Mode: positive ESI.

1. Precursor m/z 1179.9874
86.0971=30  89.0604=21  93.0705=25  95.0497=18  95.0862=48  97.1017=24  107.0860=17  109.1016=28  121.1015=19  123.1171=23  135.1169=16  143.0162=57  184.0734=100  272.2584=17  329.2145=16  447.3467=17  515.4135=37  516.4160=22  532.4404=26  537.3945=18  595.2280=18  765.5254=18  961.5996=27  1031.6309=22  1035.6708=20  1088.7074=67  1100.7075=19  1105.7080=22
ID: Low-mass fragments fit 109.1016 C8H13+, 107.0860 C8H11+, 97.1017 C7H13+, 95.0862 C7H11+, 95.0497 C6H7O+, 93.0705 C7H9+, 89.0604 C4H9O2+, 86.0971 C5H12N+. Collision energy 25.

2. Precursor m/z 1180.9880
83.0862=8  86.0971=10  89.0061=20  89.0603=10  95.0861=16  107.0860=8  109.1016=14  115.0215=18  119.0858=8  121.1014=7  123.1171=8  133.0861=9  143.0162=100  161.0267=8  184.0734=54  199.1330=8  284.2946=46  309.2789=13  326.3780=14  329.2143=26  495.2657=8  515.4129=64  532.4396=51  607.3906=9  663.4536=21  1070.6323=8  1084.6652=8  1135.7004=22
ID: Low-mass fragments fit 109.1016 C8H13+, 107.0860 C8H11+, 95.0861 C7H11+, 89.0603 C4H9O2+, 86.0971 C5H12N+, 83.0862 C6H11+. Collision energy 25.

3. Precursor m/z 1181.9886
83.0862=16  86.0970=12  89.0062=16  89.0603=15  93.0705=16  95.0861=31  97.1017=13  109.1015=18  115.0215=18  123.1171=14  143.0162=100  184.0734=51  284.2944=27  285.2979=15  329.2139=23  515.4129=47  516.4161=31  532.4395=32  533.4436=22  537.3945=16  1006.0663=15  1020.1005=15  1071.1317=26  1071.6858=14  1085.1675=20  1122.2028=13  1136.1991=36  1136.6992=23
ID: Low-mass fragments fit 109.1015 C8H13+, 97.1017 C7H13+, 95.0861 C7H11+, 93.0705 C7H9+, 89.0603 C4H9O2+, 86.0970 C5H12N+, 83.0862 C6H11+. Collision energy 25.

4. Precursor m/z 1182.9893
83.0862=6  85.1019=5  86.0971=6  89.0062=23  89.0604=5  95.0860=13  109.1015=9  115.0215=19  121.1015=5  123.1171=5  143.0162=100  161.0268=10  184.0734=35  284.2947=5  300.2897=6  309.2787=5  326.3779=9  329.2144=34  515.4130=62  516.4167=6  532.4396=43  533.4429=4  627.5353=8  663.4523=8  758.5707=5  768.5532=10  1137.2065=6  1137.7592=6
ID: Low-mass fragments fit 109.1015 C8H13+, 95.0860 C7H11+, 86.0971 C5H12N+, 83.0862 C6H11+. Collision energy 25.

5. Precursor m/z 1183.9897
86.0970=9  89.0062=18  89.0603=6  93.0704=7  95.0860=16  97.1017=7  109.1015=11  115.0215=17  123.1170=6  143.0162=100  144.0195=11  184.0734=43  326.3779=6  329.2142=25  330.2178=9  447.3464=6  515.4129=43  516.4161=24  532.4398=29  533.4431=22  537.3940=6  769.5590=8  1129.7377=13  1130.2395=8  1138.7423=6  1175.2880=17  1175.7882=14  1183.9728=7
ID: Low-mass fragments fit 109.1015 C8H13+, 97.1017 C7H13+, 95.0860 C7H11+, 93.0704 C7H9+, 89.0603 C4H9O2+, 86.0970 C5H12N+. Collision energy 25.

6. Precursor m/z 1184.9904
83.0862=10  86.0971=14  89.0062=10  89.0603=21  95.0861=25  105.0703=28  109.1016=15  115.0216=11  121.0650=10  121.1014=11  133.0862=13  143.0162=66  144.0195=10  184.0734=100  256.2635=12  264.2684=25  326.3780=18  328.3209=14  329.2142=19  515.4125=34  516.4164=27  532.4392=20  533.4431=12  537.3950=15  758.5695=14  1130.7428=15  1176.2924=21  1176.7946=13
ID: Low-mass fragments fit 109.1016 C8H13+, 105.0703 C8H9+, 95.0861 C7H11+, 89.0603 C4H9O2+, 86.0971 C5H12N+, 83.0862 C6H11+. Collision energy 25.

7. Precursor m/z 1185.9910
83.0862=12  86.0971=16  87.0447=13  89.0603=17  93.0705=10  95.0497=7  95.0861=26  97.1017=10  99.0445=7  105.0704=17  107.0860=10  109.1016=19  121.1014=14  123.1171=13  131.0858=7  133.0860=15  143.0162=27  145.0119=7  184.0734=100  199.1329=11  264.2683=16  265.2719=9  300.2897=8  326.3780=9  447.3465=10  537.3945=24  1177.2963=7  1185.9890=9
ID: Low-mass fragments fit 109.1016 C8H13+, 107.0860 C8H11+, 105.0704 C8H9+, 99.0445 C5H7O2+, 97.1017 C7H13+, 95.0861 C7H11+, 95.0497 C6H7O+, 93.0705 C7H9+, 89.0603 C4H9O2+, 87.0447 C4H7O2+, 86.0971 C5H12N+, 83.0862 C6H11+. Collision energy 25.

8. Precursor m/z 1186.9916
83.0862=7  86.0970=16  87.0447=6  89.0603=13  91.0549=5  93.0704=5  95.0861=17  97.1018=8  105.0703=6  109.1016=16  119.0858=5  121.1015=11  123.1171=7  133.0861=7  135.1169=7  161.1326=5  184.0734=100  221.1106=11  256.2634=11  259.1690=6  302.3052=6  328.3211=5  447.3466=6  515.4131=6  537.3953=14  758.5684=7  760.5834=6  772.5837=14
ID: Low-mass fragments fit 109.1016 C8H13+, 105.0703 C8H9+, 97.1018 C7H13+, 95.0861 C7H11+, 89.0603 C4H9O2+, 87.0447 C4H7O2+, 86.0970 C5H12N+, 83.0862 C6H11+. Collision energy 25.

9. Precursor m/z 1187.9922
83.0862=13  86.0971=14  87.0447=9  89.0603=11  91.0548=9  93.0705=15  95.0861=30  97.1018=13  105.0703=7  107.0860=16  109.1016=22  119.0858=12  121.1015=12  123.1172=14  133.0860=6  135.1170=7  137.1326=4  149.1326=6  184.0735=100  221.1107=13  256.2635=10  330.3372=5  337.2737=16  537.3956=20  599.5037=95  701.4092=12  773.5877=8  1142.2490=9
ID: Low-mass fragments fit 109.1016 C8H13+, 107.0860 C8H11+, 105.0703 C8H9+, 97.1018 C7H13+, 95.0861 C7H11+, 93.0705 C7H9+, 91.0548 C7H7+, 89.0603 C4H9O2+, 87.0447 C4H7O2+, 86.0971 C5H12N+, 83.0862 C6H11+. Collision energy 25.

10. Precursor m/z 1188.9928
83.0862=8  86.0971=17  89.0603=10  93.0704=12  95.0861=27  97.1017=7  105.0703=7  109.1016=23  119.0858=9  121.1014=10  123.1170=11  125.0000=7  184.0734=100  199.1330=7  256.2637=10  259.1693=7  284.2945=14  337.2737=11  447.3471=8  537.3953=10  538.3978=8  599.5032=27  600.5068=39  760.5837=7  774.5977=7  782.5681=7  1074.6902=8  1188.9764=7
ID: Low-mass fragments fit 109.1016 C8H13+, 105.0703 C8H9+, 97.1017 C7H13+, 95.0861 C7H11+, 93.0704 C7H9+, 89.0603 C4H9O2+, 86.0971 C5H12N+, 83.0862 C6H11+. Collision energy 25.

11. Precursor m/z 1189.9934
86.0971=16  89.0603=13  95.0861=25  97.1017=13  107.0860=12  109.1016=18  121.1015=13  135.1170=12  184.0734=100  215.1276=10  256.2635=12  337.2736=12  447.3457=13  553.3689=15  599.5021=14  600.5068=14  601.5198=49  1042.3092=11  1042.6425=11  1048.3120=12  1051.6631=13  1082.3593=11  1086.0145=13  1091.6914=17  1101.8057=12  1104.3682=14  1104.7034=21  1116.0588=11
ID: Low-mass fragments fit 109.1016 C8H13+, 107.0860 C8H11+, 97.1017 C7H13+, 95.0861 C7H11+, 89.0603 C4H9O2+, 86.0971 C5H12N+. Collision energy 25.

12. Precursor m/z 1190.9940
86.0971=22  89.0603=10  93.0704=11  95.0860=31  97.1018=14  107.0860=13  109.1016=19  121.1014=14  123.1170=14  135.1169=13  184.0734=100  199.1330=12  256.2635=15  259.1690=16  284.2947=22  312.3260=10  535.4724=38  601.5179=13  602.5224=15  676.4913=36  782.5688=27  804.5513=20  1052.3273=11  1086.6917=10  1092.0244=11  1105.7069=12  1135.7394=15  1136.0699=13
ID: Low-mass fragments fit 109.1016 C8H13+, 107.0860 C8H11+, 97.1018 C7H13+, 95.0860 C7H11+, 93.0704 C7H9+, 89.0603 C4H9O2+, 86.0971 C5H12N+. Collision energy 25.

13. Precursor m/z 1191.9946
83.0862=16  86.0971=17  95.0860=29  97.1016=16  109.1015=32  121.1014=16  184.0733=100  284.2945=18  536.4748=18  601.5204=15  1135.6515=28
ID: Low-mass fragments fit 109.1015 C8H13+, 97.1016 C7H13+, 95.0860 C7H11+, 86.0971 C5H12N+, 83.0862 C6H11+. Collision energy 25.

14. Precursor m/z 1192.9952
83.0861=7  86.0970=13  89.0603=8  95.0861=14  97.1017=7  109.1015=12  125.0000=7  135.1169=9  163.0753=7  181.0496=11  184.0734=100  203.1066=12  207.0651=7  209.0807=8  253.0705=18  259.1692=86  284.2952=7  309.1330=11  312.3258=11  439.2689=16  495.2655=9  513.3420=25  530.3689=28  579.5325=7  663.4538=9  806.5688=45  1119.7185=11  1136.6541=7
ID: Low-mass fragments fit 109.1015 C8H13+, 97.1017 C7H13+, 95.0861 C7H11+, 89.0603 C4H9O2+, 86.0970 C5H12N+, 83.0861 C6H11+. Collision energy 25.

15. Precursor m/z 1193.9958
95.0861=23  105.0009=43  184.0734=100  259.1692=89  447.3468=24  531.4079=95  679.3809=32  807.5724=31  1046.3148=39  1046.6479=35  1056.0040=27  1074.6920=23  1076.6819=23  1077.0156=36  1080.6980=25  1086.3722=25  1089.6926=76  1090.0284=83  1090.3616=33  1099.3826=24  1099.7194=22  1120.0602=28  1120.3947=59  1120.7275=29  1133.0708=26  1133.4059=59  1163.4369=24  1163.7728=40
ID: Low-mass fragments fit 95.0861 C7H11+. Collision energy 25.

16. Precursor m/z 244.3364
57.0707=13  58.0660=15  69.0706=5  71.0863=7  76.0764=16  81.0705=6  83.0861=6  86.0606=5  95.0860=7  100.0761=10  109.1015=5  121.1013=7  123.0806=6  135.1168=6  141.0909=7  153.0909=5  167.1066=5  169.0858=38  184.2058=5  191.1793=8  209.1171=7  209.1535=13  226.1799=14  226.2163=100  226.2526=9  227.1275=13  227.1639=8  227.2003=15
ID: Not annotated. Collision energy 25.

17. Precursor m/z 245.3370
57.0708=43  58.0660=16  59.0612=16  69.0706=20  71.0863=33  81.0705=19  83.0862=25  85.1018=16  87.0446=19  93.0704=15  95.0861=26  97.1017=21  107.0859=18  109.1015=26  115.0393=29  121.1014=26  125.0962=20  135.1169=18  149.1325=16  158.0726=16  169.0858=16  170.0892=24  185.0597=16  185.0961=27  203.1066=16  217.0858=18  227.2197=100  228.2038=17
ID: Unknown. Collision energy 25.

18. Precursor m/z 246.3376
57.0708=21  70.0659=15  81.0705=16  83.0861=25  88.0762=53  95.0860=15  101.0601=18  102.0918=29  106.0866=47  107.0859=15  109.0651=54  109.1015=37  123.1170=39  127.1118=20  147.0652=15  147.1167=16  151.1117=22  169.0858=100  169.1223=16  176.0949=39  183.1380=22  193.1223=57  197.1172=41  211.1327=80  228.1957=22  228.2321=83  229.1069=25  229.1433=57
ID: Not annotated. Collision energy 25.

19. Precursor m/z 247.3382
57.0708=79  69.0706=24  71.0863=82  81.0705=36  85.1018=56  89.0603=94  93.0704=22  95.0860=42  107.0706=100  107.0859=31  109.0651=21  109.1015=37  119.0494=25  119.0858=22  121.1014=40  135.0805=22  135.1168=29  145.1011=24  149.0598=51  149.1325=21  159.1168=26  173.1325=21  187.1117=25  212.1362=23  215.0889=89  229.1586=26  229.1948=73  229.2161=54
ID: No annotation. Collision energy 25.

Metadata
Sample origin: Mus musculus
Mass spectrometer: Thermo Q Exactive Plus Orbitrap
Study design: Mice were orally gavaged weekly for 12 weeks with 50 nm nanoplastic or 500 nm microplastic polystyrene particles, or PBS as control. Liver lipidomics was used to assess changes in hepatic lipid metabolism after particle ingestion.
Material: liver
Dose: 100 mg/kg body weight weekly
Treatment: 50 nm polystyrene nanoplastic
Time: 12 weeks
This injection: condition: 50 nm
Dataset: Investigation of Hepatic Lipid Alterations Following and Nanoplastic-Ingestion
